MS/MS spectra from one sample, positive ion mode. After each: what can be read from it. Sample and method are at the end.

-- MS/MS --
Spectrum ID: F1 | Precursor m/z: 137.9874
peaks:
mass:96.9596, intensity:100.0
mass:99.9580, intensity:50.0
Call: Reads as inorganic or metal-containing ion. A better scan would help confirm this. Confidence 0.78. It comes off at 15.0 min. CE 15.

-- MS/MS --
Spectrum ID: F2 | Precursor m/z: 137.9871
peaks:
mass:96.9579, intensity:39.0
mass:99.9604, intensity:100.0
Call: Reads as inorganic or metal-containing ion. A better scan would help confirm this. Confidence 0.78. It comes off at 14.9 min. CE 15.

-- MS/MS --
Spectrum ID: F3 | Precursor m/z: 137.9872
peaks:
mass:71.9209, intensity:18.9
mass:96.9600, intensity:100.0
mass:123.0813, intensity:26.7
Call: Reads as inorganic or metal-containing ion. A better scan would help confirm this. Confidence 0.78. It comes off at 14.9 min. CE 15.

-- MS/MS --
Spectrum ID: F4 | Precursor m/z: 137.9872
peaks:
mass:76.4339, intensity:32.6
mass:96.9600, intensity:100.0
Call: Reads as inorganic or metal-containing ion. A better scan would help confirm this. Confidence 0.78. It comes off at 14.9 min. CE 15.

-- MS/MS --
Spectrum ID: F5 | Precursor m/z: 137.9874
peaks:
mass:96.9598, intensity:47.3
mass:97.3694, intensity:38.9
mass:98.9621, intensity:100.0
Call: Reads as inorganic or metal-containing ion. A better scan would help confirm this. Confidence 0.78. It comes off at 15.0 min. CE 15.

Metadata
Acquired on: Waters SYNAPT G2-S
